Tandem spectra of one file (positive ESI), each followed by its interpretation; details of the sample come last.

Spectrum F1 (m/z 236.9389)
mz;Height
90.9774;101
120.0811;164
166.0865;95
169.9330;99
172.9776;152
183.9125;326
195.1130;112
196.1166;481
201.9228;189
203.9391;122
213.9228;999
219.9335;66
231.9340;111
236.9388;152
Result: Reads as inorganic or metal-containing ion. Estimated probability 0.80. Elutes at 587 s.

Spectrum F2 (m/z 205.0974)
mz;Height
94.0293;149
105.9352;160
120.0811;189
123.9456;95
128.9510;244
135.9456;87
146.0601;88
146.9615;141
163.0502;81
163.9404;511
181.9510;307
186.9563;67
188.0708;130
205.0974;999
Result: Tentative composition C11H13N2O2+. Elutes at 589 s.

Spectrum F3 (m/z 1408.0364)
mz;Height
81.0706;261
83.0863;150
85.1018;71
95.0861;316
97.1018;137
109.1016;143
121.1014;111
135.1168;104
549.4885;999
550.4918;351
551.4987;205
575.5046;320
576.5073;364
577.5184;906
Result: The ion is C76H149N2O16P2+. This ion alone may not settle the call. Much of the strong signal is not assigned to this ion. Elutes at 533 s.

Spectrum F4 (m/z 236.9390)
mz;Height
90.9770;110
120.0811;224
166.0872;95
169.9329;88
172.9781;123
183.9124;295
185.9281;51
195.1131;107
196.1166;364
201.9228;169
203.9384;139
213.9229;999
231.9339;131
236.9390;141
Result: Reads as inorganic or metal-containing ion. Estimated probability 0.80. Elutes at 608 s.

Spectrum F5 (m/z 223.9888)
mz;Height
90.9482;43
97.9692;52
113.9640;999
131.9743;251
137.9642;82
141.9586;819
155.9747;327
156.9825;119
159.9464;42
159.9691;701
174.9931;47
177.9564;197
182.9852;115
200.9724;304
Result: Reads as inorganic or metal-containing ion. Estimated probability 0.80. Elutes at 541 s.

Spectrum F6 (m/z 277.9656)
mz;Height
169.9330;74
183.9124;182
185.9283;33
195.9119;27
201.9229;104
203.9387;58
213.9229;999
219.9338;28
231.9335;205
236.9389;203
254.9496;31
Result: Reads as inorganic or metal-containing ion. Estimated probability 0.80. Elutes at 559 s.

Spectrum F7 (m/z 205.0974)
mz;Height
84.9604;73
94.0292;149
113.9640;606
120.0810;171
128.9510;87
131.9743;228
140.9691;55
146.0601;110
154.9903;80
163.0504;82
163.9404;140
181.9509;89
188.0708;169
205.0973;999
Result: Likely formula C11H12N2O2 ([M+H]+, ion C11H13N2O2+). Elutes at 548 s.

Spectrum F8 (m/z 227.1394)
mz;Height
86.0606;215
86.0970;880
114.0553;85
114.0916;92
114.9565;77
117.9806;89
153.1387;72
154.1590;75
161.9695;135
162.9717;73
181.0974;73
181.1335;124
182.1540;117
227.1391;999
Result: Likely formula C11H18N2O3 ([M+H]+, ion C11H19N2O3+). Estimated probability 0.83. Elutes at 531 s.
Fragment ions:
- 86.0606 = C4H8NO+
- 86.0970 = C5H12N+
- 114.0553 = C5H8NO2+
- 114.0916 = C6H12NO+
- 153.1387 = C9H17N2+ loss of C2H2O3
- 181.0974 = C9H13N2O2+ loss of C2H6O
- 181.1335 = C10H17N2O+ loss of CH2O2
- 227.1391 = C11H19N2O3+ (precursor)
Candidates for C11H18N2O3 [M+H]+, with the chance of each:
- cyclo(L-Leu-L-4-Hyp), CC(C)CC1NC(=O)C2CC(O)CN2C1=O (0.15)
- CC(C)CC1NC(=O)C2C(O)CCN2C1=O (0.11)
- CCC(C)C1NC(=O)C2CC(O)CN2C1=O (0.06)
- CCC(C)C1NC(=O)C2C(O)CCN2C1=O (0.04)
- CC(C)CC1N=C(O)C2CCC(O)N2C1=O (0.03)
- something else (0.61)

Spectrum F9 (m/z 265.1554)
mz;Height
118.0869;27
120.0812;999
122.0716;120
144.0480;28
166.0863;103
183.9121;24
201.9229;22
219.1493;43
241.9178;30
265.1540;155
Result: [M+H]+ of C14H20N2O3; probably Phenylalanylvaline, CC(C)C(NC(=O)C(N)Cc1ccccc1)C(=O)O or a near isomer. Estimated probability 0.85. Elutes at 593 s.
Fragment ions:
- 120.0812 = C8H10N+
- 166.0863 = C9H12NO2+ loss of C5H9NO
- 219.1493 = C13H19N2O+ loss of CH2O2
- 265.1540 = C14H21N2O3+ (precursor)
Candidates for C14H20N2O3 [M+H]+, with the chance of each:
- Phenylalanylvaline, CC(C)C(NC(=O)C(N)Cc1ccccc1)C(=O)O (0.85)
- something else (0.15)

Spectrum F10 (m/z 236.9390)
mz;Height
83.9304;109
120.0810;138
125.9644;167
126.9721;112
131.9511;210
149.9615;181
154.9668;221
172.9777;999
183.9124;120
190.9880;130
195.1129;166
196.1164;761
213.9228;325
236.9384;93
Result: Reads as inorganic or metal-containing ion. Estimated probability 0.80. Elutes at 547 s.

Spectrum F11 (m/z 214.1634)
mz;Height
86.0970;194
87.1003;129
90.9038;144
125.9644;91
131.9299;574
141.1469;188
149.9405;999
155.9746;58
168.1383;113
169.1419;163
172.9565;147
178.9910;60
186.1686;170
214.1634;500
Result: Precursor loses CO to 186.1686, CH3NO to 169.1419. By mass alone: 86.0970 C5H12N+. Commonly read as 86.0970 (leucine or isoleucine immonium), though other structures fit. No confident formula. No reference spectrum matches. Elutes at 543 s.

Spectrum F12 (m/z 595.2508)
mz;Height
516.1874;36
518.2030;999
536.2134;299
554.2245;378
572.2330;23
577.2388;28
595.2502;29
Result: Ranked ion formulas (unconfirmed): C28H39N2O12+ (score 0.69, explains 95%). Assuming C28H39N2O12+: peaks explained: 554.2245 C26H36NO12+, 536.2134 C26H34NO11+, 518.2030 C26H32NO10+. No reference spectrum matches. Elutes at 534 s.

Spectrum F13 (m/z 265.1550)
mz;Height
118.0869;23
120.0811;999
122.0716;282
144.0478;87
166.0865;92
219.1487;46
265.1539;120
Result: [M+H]+ of C14H20N2O3; probably Phenylalanylvaline, CC(C)C(NC(=O)C(N)Cc1ccccc1)C(=O)O or a near isomer. Estimated probability 0.86. Elutes at 547 s.
Fragment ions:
- 120.0811 = C8H10N+
- 166.0865 = C9H12NO2+ loss of C5H9NO
- 219.1487 = C13H19N2O+ loss of CH2O2
- 265.1539 = C14H21N2O3+ (precursor)
Candidates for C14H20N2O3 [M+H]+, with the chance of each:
- Phenylalanylvaline, CC(C)C(NC(=O)C(N)Cc1ccccc1)C(=O)O (0.86)
- something else (0.14)

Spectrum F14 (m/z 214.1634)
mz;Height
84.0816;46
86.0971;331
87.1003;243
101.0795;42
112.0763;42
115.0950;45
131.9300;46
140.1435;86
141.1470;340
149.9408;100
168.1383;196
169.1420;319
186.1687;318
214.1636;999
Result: Precursor loses CO to 186.1687, CH3NO to 169.1420. By mass alone: 140.1435 C9H18N+, 86.0971 C5H12N+, 84.0816 C5H10N+. Commonly read as 86.0971 (leucine or isoleucine immonium), though other structures fit. No confident formula. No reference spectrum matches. Elutes at 616 s.

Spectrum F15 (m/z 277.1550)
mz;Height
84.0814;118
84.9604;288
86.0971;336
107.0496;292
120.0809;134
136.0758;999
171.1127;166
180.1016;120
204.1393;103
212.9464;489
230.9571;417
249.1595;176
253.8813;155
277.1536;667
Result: [M+H]+ of C15H20N2O3; a weak lead is Cyclo(Tyr-Leu), CC(C)CC1NC(=O)C(Cc2ccc(O)cc2)NC1=O or something close to it. Likely class: Carboxylic acids and derivatives. Estimated probability 0.57. Elutes at 552 s.
Fragment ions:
- 84.0814 = C5H10N+
- 86.0971 = C5H12N+
- 107.0496 = C7H7O+
- 120.0809 = C8H10N+
- 136.0758 = C8H10NO+
- 171.1127 = C8H15N2O2+
- 180.1016 = C10H14NO2+ loss of C5H7NO
- 204.1393 = C13H18NO+ loss of C2H3NO2
- 249.1595 = C14H21N2O2+ loss of CO
- 277.1536 = C15H21N2O3+ (precursor)
Candidates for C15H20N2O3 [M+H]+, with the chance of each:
- Cyclo(Tyr-Leu), CC(C)CC1NC(=O)C(Cc2ccc(O)cc2)NC1=O (0.37)
- CCC(C)C1NC(=O)C(Cc2ccc(O)cc2)NC1=O (0.12)
- something else (0.51)

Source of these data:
Organism or sample type: Alteromonas
Acquired on: Q Exactive
Preparation in this study: Culture extracts, PPL solid-phase extraction, with or without acidification to pH 2; Q Exactive DDA-MS/MS, native ESI with or without post-column iron addition.
Genotype: wild type
Extract: PPL SPE, not acidified
Medium: iron-free medium
Project: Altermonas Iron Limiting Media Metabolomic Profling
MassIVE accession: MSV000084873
